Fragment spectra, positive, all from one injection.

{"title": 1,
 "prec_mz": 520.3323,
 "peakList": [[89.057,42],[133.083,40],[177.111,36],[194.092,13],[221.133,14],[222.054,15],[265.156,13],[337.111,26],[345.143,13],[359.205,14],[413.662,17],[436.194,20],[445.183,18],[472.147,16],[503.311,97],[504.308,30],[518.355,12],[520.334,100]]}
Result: Tentative composition C22H50NO12+. This scan alone may not settle the call. Much of the strong signal is not assigned to this ion. It comes off at 2.6 min.

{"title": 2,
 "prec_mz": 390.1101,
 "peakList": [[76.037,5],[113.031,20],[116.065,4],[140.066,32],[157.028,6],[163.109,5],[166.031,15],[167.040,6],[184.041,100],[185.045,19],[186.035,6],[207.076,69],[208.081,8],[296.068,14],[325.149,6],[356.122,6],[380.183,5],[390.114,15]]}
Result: Likely cefprozil, CC=CC1=C(C(=O)O)N2C(=O)C(NC(=O)C(N)c3ccc(O)cc3)C2SC1 or a close isomer (C18H19N3O5S, [M+H]+). It comes off at 2.6 min.
Chance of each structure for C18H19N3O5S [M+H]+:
- cefprozil, CC=CC1=C(C(=O)O)N2C(=O)C(NC(=O)C(N)c3ccc(O)cc3)C2SC1 (0.75)
- not listed (0.25)
Peaks:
- 390.114 C18H20N3O5S+ precursor
- 356.122 C18H18N3O5+ loss of H2S
- 207.076 C10H11N2O3+ loss of C8H9NO2S
- 184.041 C8H10NO2S+
- 166.031 C8H8NOS+

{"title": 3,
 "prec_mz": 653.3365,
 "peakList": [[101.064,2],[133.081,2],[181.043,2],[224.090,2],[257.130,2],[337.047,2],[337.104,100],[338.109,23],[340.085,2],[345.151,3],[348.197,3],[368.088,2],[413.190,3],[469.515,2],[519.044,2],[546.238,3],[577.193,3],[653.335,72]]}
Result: Ion C28H54NaO15+, likely [M+Na]+ of C28H54O15; structure open. This ion alone may not settle the call. It comes off at 2.6 min.

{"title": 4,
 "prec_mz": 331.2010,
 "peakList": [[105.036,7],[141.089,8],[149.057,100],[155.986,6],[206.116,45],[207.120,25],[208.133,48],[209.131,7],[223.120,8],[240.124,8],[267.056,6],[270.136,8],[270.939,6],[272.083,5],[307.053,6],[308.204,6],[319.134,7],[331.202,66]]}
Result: Tentative composition C19H27N2O3+. The call may need more than this one scan. It comes off at 3.1 min.

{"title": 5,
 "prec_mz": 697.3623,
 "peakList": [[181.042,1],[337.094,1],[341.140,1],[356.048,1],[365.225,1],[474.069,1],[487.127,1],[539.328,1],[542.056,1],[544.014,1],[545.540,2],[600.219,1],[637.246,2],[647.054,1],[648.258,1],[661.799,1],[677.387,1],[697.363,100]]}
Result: Tentative composition C30H58NaO16+. This ion alone may not settle the call. It comes off at 2.7 min.

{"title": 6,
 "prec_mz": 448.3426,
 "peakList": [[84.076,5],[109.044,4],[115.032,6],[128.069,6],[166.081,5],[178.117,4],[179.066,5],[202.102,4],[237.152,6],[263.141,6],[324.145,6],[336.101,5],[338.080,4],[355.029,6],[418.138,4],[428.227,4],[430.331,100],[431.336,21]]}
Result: Tentative composition C27H46NO4+. It comes off at 3.1 min.
Peaks:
- 430.331 C27H44NO3+ loss of H2O
- 128.069 C6H10NO2+

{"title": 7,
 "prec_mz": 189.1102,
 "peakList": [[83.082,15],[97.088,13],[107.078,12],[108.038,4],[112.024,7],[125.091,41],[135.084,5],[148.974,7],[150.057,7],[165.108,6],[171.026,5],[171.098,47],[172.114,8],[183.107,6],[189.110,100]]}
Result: Composition C9H17O4+; not identified further. This scan alone may not settle the call. It comes off at 2.8 min.

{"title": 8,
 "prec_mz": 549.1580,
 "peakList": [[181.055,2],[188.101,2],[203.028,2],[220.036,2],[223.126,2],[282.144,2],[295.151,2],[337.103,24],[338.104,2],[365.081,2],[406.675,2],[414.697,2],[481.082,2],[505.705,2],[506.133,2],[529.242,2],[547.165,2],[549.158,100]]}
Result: Tentative composition C24H30NaO13+. This ion alone may not settle the call. It comes off at 2.8 min.
Peaks:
- 549.158 C24H30NaO13+ precursor
- 337.103 C18H18NaO5+

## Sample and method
Organism: Homo sapiens
Mass spectrometer: maXis
Sample: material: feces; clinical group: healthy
Data set: DrugMetabolism
Accession: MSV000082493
